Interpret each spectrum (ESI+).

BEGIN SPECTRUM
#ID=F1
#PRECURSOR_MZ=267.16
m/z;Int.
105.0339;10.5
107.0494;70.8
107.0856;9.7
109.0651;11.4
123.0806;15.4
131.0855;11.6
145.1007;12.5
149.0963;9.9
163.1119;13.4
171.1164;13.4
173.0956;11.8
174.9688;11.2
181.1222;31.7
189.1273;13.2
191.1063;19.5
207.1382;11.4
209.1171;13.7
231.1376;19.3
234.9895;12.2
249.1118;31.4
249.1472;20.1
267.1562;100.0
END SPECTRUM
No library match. No confident formula. Low-mass fragments fit 163.1119 C11H15O+, 149.0963 C10H13O+, 145.1007 C11H13+, 131.0855 C10H11+, 123.0806 C8H11O+, 109.0651 C7H9O+, 107.0856 C8H11+, 107.0494 C7H7O+. It comes off at 2.9 min.

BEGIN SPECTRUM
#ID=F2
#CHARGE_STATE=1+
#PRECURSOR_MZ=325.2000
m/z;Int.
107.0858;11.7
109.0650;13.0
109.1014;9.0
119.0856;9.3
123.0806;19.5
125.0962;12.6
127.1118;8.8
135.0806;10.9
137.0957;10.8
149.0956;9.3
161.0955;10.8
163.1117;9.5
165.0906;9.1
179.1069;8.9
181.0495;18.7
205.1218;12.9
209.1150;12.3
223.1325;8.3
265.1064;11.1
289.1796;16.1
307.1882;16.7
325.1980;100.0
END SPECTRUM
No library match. No confident formula. Low-mass fragments fit 163.1117 C11H15O+, 135.0806 C9H11O+, 127.1118 C8H15O+, 125.0962 C8H13O+, 123.0806 C8H11O+, 119.0856 C9H11+, 109.1014 C8H13+, 109.0650 C7H9O+, 107.0858 C8H11+. It comes off at 3.0 min.

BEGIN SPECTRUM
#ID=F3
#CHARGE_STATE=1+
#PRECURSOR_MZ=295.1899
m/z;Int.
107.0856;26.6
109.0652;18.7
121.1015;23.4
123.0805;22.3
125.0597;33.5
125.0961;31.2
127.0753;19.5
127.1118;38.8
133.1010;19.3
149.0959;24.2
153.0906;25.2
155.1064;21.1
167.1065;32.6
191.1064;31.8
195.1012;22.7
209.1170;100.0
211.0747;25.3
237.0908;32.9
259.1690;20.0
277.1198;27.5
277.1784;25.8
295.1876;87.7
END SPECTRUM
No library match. No confident formula. Low-mass fragments fit 155.1064 C9H15O2+, 149.0959 C10H13O+, 133.1010 C10H13+, 127.1118 C8H15O+, 127.0753 C7H11O2+, 125.0961 C8H13O+, 125.0597 C7H9O2+, 123.0805 C8H11O+, 121.1015 C9H13+, 109.0652 C7H9O+, 107.0856 C8H11+. It comes off at 3.1 min.

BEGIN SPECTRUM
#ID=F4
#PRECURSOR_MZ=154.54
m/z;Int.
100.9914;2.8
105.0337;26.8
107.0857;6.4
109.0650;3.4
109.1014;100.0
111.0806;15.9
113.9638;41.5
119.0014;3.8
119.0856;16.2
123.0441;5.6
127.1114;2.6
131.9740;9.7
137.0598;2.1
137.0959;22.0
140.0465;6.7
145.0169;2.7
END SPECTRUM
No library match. No confident formula. It comes off at 2.9 min.

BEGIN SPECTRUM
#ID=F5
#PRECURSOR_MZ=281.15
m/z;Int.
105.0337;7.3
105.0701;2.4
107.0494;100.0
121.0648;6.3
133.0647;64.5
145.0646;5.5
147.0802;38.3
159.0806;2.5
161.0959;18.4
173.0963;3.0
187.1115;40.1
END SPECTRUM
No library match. No confident formula. Low-mass fragments fit 121.0648 C8H9O+, 107.0494 C7H7O+. It comes off at 2.8 min.

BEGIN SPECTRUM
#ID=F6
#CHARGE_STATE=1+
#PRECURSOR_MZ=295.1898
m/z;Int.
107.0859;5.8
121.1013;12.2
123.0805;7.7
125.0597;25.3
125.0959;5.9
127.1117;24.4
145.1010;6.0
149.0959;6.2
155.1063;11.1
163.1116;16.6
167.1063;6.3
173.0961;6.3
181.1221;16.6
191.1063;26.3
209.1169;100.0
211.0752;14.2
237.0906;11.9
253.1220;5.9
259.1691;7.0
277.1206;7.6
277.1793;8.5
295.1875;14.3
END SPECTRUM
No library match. No confident formula. Low-mass fragments fit 163.1116 C11H15O+, 149.0959 C10H13O+, 145.1010 C11H13+, 127.1117 C8H15O+, 125.0959 C8H13O+, 125.0597 C7H9O2+, 123.0805 C8H11O+, 121.1013 C9H13+, 107.0859 C8H11+. It comes off at 3.2 min.

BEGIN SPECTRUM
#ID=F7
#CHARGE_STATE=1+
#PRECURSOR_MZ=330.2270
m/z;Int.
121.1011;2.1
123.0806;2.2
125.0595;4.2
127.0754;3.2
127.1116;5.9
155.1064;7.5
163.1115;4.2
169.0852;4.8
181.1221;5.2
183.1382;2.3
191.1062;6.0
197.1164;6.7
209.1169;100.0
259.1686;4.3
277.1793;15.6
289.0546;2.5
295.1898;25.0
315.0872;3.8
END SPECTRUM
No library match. No confident formula. Low-mass fragments fit 155.1064 C9H15O2+, 127.1116 C8H15O+. It comes off at 3.3 min.

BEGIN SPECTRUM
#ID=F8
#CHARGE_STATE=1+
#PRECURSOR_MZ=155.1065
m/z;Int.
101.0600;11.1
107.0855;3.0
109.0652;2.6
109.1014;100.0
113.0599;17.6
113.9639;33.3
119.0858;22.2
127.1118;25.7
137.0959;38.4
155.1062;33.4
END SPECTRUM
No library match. No confident formula. Low-mass fragments fit 137.0959 C9H13O+, 127.1118 C8H15O+, 113.0599 C6H9O2+, 109.1014 C8H13+, 101.0600 C5H9O2+. It comes off at 3.3 min.

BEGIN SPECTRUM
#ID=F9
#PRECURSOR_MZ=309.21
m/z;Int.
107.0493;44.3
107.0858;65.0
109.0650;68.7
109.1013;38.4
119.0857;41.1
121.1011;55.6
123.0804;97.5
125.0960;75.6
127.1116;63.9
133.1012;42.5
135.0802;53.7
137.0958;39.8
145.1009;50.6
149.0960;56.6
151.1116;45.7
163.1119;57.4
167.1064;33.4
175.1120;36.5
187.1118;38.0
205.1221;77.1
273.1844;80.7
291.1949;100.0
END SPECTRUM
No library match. No confident formula. Low-mass fragments fit 145.1009 C11H13+, 133.1012 C10H13+, 121.1011 C9H13+, 119.0857 C9H11+, 109.1013 C8H13+, 109.0650 C7H9O+, 107.0858 C8H11+, 107.0493 C7H7O+. It comes off at 3.3 min.

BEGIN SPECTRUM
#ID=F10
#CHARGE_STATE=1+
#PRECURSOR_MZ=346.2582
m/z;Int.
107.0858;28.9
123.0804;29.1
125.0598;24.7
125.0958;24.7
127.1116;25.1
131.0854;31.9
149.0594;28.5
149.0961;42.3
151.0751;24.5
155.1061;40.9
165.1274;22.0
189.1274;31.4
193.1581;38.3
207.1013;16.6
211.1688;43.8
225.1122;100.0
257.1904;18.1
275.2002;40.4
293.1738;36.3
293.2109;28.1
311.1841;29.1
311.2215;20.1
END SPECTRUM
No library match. No confident formula. Low-mass fragments fit 131.0854 C10H11+, 127.1116 C8H15O+, 125.0598 C7H9O2+, 123.0804 C8H11O+, 107.0858 C8H11+. It comes off at 3.3 min.

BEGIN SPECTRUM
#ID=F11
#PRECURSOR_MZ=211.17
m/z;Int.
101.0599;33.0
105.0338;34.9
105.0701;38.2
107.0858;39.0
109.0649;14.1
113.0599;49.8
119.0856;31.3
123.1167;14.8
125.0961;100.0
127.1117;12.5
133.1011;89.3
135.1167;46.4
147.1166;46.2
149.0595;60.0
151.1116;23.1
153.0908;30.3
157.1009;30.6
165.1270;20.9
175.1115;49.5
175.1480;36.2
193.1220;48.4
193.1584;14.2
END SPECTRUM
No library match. No confident formula. Low-mass fragments fit 151.1116 C10H15O+, 135.1167 C10H15+, 127.1117 C8H15O+, 125.0961 C8H13O+, 123.1167 C9H15+, 113.0599 C6H9O2+, 109.0649 C7H9O+, 107.0858 C8H11+, 101.0599 C5H9O2+. It comes off at 3.4 min.

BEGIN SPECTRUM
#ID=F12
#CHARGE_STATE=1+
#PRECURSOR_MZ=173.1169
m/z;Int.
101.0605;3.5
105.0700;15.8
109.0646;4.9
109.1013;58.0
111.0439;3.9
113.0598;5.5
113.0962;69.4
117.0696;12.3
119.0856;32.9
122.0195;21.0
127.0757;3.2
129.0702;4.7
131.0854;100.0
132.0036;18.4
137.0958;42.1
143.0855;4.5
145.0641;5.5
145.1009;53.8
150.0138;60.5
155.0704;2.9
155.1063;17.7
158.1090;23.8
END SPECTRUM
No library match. No confident formula. Low-mass fragments fit 113.0962 C7H13O+, 113.0598 C6H9O2+, 109.1013 C8H13+. It comes off at 3.0 min.

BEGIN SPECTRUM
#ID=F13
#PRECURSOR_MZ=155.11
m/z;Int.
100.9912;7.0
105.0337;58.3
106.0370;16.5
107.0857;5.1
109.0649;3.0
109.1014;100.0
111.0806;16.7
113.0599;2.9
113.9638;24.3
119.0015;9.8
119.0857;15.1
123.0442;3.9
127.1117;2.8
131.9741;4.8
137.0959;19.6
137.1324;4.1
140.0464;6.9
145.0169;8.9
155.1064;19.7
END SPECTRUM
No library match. No confident formula. It comes off at 2.8 min.

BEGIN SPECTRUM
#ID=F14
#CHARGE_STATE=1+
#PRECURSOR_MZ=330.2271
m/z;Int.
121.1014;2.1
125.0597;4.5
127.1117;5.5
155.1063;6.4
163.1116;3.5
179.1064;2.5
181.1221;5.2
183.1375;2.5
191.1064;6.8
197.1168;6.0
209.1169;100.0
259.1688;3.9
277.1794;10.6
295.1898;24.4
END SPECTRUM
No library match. No confident formula. Low-mass fragments fit 127.1117 C8H15O+. It comes off at 3.3 min.

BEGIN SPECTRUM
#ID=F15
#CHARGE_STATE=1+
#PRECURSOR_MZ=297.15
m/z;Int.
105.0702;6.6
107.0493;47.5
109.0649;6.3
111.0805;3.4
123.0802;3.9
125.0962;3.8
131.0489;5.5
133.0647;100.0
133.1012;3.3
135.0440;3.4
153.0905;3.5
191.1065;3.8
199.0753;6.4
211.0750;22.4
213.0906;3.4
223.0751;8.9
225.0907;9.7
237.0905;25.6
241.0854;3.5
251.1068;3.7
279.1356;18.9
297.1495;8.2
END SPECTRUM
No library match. No confident formula. Low-mass fragments fit 109.0649 C7H9O+, 107.0493 C7H7O+, 105.0702 C8H9+. It comes off at 3.0 min.

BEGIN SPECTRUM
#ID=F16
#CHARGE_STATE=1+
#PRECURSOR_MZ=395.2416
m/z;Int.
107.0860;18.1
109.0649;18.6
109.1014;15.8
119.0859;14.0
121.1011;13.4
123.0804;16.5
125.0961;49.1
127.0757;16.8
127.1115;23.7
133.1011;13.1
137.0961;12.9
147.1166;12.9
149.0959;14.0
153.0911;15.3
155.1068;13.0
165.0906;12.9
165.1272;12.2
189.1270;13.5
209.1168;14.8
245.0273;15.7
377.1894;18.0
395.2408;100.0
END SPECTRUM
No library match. No confident formula. Low-mass fragments fit 165.1272 C11H17O+, 155.1068 C9H15O2+, 149.0959 C10H13O+, 147.1166 C11H15+, 137.0961 C9H13O+, 133.1011 C10H13+, 127.0757 C7H11O2+, 125.0961 C8H13O+, 123.0804 C8H11O+, 121.1011 C9H13+, 119.0859 C9H11+, 109.1014 C8H13+, 109.0649 C7H9O+, 107.0860 C8H11+. It comes off at 3.2 min.

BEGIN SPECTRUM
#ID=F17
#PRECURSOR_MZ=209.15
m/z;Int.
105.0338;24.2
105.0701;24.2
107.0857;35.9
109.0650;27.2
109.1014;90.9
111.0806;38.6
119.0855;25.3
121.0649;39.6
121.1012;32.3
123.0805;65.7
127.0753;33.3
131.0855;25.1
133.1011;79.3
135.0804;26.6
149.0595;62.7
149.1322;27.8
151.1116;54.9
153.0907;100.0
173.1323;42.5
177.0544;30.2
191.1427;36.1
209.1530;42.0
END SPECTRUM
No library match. No confident formula. It comes off at 2.9 min.

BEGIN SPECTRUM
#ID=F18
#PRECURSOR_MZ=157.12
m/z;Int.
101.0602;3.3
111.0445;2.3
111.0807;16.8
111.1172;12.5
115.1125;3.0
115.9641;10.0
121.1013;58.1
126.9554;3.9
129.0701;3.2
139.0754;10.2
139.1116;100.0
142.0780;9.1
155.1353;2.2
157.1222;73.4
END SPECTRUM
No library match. No confident formula. Low-mass fragments fit 111.0807 C7H11O+. It comes off at 3.3 min.

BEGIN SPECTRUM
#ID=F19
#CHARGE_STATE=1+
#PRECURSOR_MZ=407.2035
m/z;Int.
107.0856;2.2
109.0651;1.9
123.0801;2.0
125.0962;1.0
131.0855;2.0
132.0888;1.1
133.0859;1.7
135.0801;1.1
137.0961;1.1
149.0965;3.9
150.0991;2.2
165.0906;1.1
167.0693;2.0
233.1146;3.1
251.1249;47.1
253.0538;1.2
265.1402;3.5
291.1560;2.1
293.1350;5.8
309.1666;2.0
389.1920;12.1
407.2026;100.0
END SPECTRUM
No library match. No confident formula. Low-mass fragments fit 149.0965 C10H13O+. It comes off at 3.2 min.

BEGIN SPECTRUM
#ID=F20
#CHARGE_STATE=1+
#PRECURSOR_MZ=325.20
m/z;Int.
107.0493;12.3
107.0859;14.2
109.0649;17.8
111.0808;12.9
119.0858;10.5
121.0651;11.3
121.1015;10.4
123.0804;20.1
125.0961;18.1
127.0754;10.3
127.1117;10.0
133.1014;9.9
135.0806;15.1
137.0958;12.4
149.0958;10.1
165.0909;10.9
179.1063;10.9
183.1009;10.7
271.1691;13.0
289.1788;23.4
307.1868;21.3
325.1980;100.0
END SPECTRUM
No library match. No confident formula. Low-mass fragments fit 149.0958 C10H13O+, 135.0806 C9H11O+, 133.1014 C10H13+, 127.1117 C8H15O+, 127.0754 C7H11O2+, 125.0961 C8H13O+, 123.0804 C8H11O+, 121.1015 C9H13+, 121.0651 C8H9O+, 119.0858 C9H11+, 111.0808 C7H11O+, 109.0649 C7H9O+, 107.0859 C8H11+, 107.0493 C7H7O+. It comes off at 3.2 min.

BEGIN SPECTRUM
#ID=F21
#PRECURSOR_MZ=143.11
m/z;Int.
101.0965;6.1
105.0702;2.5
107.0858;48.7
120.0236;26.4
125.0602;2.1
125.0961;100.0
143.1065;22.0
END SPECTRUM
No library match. No confident formula. It comes off at 2.9 min.

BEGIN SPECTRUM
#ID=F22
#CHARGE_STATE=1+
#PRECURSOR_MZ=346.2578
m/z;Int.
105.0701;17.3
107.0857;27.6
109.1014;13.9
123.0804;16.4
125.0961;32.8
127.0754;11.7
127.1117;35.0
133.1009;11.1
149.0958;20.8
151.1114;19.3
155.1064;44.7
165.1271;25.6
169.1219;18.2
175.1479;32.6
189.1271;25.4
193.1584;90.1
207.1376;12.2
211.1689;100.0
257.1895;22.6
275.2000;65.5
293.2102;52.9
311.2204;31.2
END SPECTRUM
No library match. No confident formula. Low-mass fragments fit 133.1009 C10H13+, 127.1117 C8H15O+, 127.0754 C7H11O2+, 125.0961 C8H13O+, 123.0804 C8H11O+, 109.1014 C8H13+, 107.0857 C8H11+, 105.0701 C8H9+. It comes off at 3.4 min.

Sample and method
Listed for the study as a whole: Homo sapiens, Felis catus
Acquired on: qExactive
Preparation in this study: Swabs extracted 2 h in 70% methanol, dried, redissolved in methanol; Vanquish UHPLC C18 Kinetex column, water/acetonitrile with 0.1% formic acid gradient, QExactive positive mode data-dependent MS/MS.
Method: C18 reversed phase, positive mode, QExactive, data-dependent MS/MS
Extract: 70% methanol swab extract
Study: Fermentation Festival Samples GNPS
MassIVE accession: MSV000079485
